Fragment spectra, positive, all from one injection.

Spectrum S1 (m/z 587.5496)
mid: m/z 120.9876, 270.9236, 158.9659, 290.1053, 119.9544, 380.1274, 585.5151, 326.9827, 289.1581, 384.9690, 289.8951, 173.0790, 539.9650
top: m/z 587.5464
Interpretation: Ion formula probably C36H72N2NaO2+. Another ion of the same compound would help confirm this. Much of the strong signal is not assigned to this ion. It comes off at 684 s.

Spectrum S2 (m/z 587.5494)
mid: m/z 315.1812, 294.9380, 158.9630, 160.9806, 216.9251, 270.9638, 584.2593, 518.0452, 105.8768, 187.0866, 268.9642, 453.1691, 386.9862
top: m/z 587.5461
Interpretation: Ion formula probably C36H72N2NaO2+. Another ion of the same compound would help confirm this. It comes off at 684 s.

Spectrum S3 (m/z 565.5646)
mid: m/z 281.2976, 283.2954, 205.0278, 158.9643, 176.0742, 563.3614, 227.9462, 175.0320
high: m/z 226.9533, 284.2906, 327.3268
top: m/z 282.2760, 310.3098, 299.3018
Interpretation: Ion formula probably C36H73N2O2+. Much of the strong signal is not assigned to this ion. It comes off at 687 s.

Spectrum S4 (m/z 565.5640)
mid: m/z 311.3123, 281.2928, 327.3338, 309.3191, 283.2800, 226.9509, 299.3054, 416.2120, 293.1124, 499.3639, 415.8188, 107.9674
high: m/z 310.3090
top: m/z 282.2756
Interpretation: Composition C36H73N2O2+; not identified further. A better scan would help confirm this. Much of the strong signal is not assigned to this ion. It comes off at 689 s.

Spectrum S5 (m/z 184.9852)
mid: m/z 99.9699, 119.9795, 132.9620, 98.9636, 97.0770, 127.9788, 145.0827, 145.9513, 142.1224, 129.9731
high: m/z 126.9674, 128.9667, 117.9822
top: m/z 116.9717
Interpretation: Reads as inorganic or metal-containing ion. It comes off at 705 s.

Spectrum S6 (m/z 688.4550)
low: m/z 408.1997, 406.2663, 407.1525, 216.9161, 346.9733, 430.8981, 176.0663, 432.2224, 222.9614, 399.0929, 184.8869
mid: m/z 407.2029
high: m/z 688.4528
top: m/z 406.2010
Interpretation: Ion formula probably C41H63NNaO6+. It comes off at 728 s.

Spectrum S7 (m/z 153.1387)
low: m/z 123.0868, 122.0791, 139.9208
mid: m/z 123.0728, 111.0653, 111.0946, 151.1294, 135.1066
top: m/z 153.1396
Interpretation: Composition C9H17N2+; not identified further. A better scan would help confirm this. It comes off at 732 s.

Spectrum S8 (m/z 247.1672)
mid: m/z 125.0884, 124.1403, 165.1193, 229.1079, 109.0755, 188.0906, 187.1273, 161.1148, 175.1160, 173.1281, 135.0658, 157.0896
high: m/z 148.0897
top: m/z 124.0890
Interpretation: Composition C12H19N6+; not identified further. A better scan would help confirm this. Much of the strong signal is not assigned to this ion. It comes off at 736 s.

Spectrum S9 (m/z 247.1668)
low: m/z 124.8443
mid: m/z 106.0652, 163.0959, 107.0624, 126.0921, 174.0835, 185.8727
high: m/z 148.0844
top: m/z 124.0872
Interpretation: Composition C12H19N6+; not identified further. A better scan would help confirm this. It comes off at 738 s.
Peaks:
  124.0872 C6H10N3+
  106.0652 C7H8N+

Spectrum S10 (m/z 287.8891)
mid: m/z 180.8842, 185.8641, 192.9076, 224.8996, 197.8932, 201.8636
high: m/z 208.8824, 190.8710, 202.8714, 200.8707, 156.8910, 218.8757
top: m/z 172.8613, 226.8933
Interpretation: Ion formula probably C4H5Cl2KNO5S+. A better scan would help confirm this. It comes off at 752 s.

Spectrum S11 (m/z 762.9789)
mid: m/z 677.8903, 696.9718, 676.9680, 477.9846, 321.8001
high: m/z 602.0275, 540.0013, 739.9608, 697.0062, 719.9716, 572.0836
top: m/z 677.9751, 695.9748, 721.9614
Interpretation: Losses from the precursor: HNCO to 719.9716. It comes off at 775 s.

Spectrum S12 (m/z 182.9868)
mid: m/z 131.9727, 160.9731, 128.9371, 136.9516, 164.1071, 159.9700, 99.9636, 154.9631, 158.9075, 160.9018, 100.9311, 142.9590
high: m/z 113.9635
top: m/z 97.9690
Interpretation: Reads as inorganic or metal-containing ion. It comes off at 786 s.

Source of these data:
Sample origin: Oculina patagonica
Instrument: maXis
Method: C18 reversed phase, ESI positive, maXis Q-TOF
Treatment: vibrio coculture in membrane
Setting: 20 °C
Material: coral tissue
Data set: Metabolomes from O. patagonica - V. mediterranei - V. coralliilyticus co-cultures
